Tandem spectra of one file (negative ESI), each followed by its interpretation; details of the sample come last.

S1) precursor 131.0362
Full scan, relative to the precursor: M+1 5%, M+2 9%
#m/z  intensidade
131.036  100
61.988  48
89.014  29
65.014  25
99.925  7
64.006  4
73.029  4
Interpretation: The ion is C6H3N4-. A better scan would help confirm this. Observed at 16.7 min. Energy setting: 40.

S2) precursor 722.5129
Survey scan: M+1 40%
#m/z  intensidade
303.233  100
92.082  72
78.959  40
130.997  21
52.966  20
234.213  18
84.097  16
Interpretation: Likely formula C41H74NO7P ([M-H]-, ion C41H73NO7P-). Observed at 16.7 min. Energy setting: 40.

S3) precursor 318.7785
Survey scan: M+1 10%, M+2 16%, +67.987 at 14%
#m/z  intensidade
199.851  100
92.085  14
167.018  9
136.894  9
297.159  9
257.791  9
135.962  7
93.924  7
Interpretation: Reads as inorganic or metal-containing ion. Observed at 16.7 min. Energy setting: 40.

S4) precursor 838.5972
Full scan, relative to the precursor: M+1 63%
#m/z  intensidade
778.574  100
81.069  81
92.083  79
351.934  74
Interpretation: Probably PE O-40:5, C45H82NO7P, as [M+CH3COO]-. Observed at 16.7 min. Energy setting: 40.

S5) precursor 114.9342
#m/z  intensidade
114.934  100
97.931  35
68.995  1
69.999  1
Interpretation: Reads as inorganic or metal-containing ion. A better scan would help confirm this. Observed at 16.7 min. Energy setting: 40.

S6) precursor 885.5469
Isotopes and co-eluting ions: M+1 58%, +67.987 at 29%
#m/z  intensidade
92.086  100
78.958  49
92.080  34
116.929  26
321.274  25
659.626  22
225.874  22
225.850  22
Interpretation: Ion formula probably C47H82O13P-. A better scan would help confirm this. Some main peaks are unassigned, so the spectrum may be mixed. Observed at 16.7 min. Energy setting: 40.

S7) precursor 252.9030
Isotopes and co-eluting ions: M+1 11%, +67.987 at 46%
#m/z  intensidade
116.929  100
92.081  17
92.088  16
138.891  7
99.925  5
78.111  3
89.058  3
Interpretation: Reads as inorganic or metal-containing ion. Observed at 16.8 min. Energy setting: 40.

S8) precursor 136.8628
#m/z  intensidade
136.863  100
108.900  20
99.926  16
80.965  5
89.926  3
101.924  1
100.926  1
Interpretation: Reads as inorganic or metal-containing ion. The spectrum may be mixed. Observed at 16.8 min. Energy setting: 40.

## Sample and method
Organism or sample type: Canis lupus familiaris
Instrument: Thermo Q Exactive Orbitrap
Sample: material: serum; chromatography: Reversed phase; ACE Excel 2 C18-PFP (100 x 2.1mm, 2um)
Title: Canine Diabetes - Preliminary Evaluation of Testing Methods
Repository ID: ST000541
